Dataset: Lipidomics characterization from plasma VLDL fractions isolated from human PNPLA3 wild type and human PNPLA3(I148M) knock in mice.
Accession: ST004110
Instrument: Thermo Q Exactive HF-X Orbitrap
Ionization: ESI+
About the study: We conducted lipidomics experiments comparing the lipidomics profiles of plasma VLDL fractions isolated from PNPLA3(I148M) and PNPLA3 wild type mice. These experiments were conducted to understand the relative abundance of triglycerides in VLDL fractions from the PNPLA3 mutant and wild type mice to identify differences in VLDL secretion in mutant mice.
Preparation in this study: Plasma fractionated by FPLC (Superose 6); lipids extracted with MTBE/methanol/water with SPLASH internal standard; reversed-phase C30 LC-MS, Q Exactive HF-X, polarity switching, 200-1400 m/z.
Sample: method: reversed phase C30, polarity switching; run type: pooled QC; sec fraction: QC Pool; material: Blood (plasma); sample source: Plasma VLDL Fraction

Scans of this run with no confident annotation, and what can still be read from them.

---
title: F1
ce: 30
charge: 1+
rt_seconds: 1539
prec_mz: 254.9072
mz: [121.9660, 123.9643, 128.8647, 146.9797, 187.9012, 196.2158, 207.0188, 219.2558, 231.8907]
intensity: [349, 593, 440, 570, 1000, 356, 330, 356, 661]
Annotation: Likely inorganic or metal-containing ion.

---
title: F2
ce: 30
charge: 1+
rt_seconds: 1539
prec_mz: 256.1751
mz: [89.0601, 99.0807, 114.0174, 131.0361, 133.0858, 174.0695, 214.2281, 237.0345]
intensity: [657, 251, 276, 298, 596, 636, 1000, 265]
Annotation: Ion formula C10H26NO6+; adduct and structure open. This ion alone may not settle the call. The spectrum may be mixed.

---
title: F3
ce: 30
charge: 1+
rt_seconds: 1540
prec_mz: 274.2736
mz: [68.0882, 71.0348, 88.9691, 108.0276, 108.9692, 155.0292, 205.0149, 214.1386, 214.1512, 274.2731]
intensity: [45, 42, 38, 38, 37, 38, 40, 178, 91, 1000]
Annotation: Tentative composition C16H36NO2+.

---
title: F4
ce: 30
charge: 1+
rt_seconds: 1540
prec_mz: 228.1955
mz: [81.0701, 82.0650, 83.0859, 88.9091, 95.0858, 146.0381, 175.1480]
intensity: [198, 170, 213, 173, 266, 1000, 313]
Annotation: Ion formula C13H26NO2+; adduct and structure open. The spectrum may be mixed.

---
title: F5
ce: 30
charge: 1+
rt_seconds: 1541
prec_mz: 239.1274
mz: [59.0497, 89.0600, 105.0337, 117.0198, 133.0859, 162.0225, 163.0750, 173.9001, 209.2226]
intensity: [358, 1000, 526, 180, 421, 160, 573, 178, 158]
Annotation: Tentative composition C13H19O4+. This spectrum alone may not be enough to confirm it. The spectrum may be mixed.
Peaks: 163.0750 C10H11O2+ (loss of C3H8O2); 133.0859 C6H13O3+; 105.0337 C7H5O+; 89.0600 C4H9O2+; 59.0497 C3H7O+

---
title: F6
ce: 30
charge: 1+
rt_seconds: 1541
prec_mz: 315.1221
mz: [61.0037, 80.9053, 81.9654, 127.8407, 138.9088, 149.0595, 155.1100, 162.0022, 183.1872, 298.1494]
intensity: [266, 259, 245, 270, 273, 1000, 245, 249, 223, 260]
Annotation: Tentative composition C18H19O5+. Some main peaks are unassigned, so the spectrum may be mixed.

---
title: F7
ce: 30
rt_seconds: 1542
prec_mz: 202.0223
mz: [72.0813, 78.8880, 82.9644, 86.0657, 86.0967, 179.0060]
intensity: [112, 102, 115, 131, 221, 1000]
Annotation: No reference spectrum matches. No formula scored well. The spectrum may be mixed.

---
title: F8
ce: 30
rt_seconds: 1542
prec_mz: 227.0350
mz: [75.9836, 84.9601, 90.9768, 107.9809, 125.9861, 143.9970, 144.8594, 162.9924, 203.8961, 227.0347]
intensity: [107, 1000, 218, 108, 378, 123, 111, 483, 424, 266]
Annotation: Likely inorganic or metal-containing ion. The spectrum may be mixed.

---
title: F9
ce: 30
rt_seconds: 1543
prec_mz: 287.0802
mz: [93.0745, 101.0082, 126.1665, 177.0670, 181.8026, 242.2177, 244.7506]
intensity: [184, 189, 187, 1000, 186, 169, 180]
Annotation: [M+H]+ of C9H20O6P2; best candidate, uncertain: CCC1(COP(C)(=O)OC)COP(C)(=O)OC1. Some main peaks are unassigned, so the spectrum may be mixed.

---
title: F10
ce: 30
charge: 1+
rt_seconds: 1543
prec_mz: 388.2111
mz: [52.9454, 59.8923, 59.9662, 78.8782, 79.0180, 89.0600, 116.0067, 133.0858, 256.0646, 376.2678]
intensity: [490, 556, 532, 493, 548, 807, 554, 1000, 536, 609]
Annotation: Tentative composition C22H30NO5+. Some main peaks are unassigned, so the spectrum may be mixed. The spectrum may be mixed.

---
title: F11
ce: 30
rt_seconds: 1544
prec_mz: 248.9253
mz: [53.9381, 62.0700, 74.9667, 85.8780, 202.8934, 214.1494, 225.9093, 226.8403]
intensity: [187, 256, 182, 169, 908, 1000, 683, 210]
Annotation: Likely inorganic or metal-containing ion.

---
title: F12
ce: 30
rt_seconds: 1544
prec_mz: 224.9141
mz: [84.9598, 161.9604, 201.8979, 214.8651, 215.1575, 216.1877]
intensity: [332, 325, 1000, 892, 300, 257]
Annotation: Likely inorganic or metal-containing ion. The spectrum may be mixed.

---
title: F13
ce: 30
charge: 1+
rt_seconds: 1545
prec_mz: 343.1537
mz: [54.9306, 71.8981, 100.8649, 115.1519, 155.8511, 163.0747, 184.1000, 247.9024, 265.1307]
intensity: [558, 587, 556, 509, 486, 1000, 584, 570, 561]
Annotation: Tentative composition C20H23O5+. Some main peaks are unassigned, so the spectrum may be mixed. The spectrum may be mixed.

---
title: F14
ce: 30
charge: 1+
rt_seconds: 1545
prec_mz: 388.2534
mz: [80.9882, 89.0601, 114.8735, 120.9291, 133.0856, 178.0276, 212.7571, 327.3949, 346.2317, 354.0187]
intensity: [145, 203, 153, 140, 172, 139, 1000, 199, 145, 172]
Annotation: Tentative composition C16H38NO9+. Some main peaks are unassigned, so the spectrum may be mixed.

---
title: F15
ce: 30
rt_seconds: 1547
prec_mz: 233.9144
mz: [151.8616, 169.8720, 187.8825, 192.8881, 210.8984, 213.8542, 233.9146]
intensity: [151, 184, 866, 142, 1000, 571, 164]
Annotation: Likely inorganic or metal-containing ion.

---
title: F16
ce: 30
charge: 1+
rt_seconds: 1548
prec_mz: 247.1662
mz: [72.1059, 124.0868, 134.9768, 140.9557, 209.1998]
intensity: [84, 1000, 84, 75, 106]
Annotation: The ion at 124.0868 would be the monomer if this is a proton-bound dimer. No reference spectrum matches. Formula candidates: C12H19N6+ (46% of fragment height). Fragments with one fitting formula: 124.0868 C6H10N3+.

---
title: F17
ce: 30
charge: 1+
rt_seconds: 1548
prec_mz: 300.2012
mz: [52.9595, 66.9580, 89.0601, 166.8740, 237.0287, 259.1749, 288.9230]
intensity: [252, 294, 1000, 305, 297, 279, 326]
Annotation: Tentative composition C12H30NO7+. This ion alone may not settle the call. Some main peaks are unassigned, so the spectrum may be mixed.

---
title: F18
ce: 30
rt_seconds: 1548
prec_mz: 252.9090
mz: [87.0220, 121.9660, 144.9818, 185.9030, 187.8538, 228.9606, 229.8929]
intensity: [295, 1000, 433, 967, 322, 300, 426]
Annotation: Likely inorganic or metal-containing ion.

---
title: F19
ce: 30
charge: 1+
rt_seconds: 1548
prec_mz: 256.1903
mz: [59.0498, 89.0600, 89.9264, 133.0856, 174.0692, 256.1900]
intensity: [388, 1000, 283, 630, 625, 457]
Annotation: Tentative composition C14H26NO3+. The spectrum may be mixed.
Peaks: 256.1900 C14H26NO3+ precursor; 59.0498 C3H7O+

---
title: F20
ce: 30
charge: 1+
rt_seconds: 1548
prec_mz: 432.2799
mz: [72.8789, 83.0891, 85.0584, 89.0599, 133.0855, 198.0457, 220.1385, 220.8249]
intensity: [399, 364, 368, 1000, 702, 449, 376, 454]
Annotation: Tentative composition C18H42NO10+.

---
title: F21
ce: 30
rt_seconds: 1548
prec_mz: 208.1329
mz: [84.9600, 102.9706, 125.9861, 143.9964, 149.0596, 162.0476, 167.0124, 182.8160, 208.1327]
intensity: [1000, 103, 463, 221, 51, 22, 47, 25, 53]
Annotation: Tentative composition C12H18NO2+. This spectrum alone may not be enough to confirm it. Some main peaks are unassigned, so the spectrum may be mixed. The spectrum may be mixed.

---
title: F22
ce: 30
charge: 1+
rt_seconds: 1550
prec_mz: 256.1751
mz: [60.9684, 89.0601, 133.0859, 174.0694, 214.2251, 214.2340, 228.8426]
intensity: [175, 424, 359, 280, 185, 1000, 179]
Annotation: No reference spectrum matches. No formula scored well. The spectrum may be mixed.

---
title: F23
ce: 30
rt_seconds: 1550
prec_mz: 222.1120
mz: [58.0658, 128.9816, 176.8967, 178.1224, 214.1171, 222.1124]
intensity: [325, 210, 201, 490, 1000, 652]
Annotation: Tentative composition C12H16NO3+.

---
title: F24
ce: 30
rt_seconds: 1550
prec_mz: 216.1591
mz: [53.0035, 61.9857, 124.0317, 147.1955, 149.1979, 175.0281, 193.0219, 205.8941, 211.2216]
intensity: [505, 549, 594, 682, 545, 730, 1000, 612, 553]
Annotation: Tentative composition C11H22NO3+. Some main peaks are unassigned, so the spectrum may be mixed. The spectrum may be mixed.

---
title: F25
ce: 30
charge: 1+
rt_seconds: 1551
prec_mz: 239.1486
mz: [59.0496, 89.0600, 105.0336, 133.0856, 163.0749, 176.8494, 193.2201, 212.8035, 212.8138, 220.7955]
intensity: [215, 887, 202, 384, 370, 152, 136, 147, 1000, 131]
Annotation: Tentative composition C10H23O6+. Some main peaks are unassigned, so the spectrum may be mixed.

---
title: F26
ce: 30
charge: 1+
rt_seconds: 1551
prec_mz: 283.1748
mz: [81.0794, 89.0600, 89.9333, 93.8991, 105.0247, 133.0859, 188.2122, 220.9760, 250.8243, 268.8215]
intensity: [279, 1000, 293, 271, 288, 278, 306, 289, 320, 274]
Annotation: Tentatively Hexaethylene glycol, OCCOCCOCCOCCOCCOCCO or a related isomer (C12H26O7, [M+H]+). Some main peaks are unassigned, so the spectrum may be mixed. The spectrum may be mixed.

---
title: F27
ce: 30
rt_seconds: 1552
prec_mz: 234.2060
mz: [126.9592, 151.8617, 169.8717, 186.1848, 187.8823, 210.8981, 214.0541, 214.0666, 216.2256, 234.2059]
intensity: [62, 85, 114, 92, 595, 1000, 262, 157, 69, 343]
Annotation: Likely inorganic or metal-containing ion. The spectrum may be mixed.

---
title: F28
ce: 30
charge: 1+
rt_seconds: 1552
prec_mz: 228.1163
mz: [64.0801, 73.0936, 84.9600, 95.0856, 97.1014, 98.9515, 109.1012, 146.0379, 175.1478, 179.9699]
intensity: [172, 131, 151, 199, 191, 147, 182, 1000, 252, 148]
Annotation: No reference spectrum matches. Formula candidates: C10H18N3OS+ (45% of fragment height). Fragments with one fitting formula: 109.1012 C8H13+, 97.1014 C7H13+, 95.0856 C7H11+. The spectrum may be mixed.

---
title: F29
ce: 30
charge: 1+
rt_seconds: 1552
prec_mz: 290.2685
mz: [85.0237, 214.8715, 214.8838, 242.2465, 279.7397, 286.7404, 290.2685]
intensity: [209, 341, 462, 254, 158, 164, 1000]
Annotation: Tentative composition C16H36NO3+. A better scan would help confirm this. Some main peaks are unassigned, so the spectrum may be mixed.

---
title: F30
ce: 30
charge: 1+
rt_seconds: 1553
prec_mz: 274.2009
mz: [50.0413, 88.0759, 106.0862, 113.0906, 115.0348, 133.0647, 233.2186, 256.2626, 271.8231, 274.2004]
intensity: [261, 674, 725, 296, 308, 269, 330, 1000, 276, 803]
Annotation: Tentative composition C14H28NO4+. This spectrum alone may not be enough to confirm it. The spectrum may be mixed.
